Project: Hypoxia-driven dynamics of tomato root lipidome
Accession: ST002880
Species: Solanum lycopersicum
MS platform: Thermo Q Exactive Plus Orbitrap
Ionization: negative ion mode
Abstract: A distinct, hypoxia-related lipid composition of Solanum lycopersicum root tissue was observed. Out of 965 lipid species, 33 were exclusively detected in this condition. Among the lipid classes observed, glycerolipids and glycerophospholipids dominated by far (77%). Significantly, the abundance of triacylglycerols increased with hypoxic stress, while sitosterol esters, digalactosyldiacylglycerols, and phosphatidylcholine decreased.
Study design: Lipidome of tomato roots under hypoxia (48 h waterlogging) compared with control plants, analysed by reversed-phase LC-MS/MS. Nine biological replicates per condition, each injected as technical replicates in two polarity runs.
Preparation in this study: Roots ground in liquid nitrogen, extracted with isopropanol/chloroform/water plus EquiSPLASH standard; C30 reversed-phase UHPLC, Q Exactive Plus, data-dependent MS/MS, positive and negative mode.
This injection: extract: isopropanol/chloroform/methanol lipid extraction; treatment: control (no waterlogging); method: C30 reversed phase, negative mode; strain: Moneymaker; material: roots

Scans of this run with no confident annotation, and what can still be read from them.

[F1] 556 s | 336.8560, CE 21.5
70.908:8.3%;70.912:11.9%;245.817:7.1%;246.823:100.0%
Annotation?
Likely inorganic or metal-containing ion. (p = 0.80)

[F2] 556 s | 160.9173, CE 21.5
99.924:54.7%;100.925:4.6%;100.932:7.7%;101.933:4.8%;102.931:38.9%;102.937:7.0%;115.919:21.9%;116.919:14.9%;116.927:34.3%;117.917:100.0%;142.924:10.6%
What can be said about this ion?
Likely inorganic or metal-containing ion. (p = 0.80) The spectrum may be mixed.

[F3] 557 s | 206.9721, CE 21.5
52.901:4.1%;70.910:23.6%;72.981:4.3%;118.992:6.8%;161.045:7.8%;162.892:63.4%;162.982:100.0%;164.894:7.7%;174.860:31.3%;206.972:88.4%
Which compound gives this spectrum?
Likely inorganic or metal-containing ion. (p = 0.80) The spectrum may be mixed.

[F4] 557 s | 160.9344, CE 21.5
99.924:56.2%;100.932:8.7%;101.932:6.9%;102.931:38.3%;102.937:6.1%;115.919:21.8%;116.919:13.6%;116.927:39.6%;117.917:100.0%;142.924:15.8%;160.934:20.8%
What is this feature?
Likely inorganic or metal-containing ion. (p = 0.80) The spectrum may be mixed.

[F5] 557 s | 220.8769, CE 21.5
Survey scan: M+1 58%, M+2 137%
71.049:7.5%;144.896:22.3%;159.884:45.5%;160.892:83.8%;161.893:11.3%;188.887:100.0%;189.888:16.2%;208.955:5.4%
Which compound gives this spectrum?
Likely inorganic or metal-containing ion. (p = 0.80)

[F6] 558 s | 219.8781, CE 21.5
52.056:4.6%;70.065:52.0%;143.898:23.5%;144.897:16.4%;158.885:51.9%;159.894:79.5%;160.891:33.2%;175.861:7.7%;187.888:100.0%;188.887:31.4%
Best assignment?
Likely inorganic or metal-containing ion. (p = 0.80)

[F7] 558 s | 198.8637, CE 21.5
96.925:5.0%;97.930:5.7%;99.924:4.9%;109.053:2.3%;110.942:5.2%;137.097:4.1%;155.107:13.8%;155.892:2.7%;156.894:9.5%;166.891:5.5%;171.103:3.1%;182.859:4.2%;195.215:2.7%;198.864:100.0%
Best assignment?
Likely inorganic or metal-containing ion. (p = 0.80)

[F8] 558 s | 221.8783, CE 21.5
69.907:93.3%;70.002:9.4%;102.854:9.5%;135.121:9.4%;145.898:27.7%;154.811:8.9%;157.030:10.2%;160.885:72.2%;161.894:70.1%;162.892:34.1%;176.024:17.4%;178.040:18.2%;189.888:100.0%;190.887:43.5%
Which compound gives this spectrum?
Likely inorganic or metal-containing ion. (p = 0.80)

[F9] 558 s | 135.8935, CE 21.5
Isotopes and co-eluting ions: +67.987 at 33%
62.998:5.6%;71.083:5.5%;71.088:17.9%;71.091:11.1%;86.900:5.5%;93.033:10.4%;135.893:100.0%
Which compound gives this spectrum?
Likely inorganic or metal-containing ion. A better scan would help confirm this. (p = 0.78)

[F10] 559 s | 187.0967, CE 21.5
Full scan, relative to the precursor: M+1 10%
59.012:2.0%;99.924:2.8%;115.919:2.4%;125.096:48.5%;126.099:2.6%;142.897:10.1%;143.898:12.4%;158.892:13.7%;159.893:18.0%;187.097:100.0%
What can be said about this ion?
Likely inorganic or metal-containing ion. A better scan would help confirm this. (p = 0.78)

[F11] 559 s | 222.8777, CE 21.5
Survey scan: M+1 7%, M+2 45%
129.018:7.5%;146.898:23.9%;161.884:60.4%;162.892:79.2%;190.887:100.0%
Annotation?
Likely inorganic or metal-containing ion. (p = 0.80)

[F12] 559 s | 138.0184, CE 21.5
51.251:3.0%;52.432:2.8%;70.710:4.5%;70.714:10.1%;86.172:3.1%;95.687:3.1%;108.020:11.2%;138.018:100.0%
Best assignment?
Likely inorganic or metal-containing ion. A better scan would help confirm this. (p = 0.78)

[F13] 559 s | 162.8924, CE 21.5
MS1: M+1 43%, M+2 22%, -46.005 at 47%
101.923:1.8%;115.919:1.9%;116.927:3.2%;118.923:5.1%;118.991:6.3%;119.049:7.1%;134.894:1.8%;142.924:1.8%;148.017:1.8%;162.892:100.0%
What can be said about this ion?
Likely inorganic or metal-containing ion. A better scan would help confirm this. (p = 0.78)

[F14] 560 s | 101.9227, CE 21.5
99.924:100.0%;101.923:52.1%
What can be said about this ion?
Likely inorganic or metal-containing ion. A better scan would help confirm this. (p = 0.78) The spectrum may be mixed.

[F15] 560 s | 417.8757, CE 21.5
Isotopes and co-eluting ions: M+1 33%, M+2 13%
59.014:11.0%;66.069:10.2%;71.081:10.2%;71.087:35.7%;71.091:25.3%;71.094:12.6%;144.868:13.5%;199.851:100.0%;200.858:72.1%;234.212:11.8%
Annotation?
Likely inorganic or metal-containing ion. (p = 0.80)
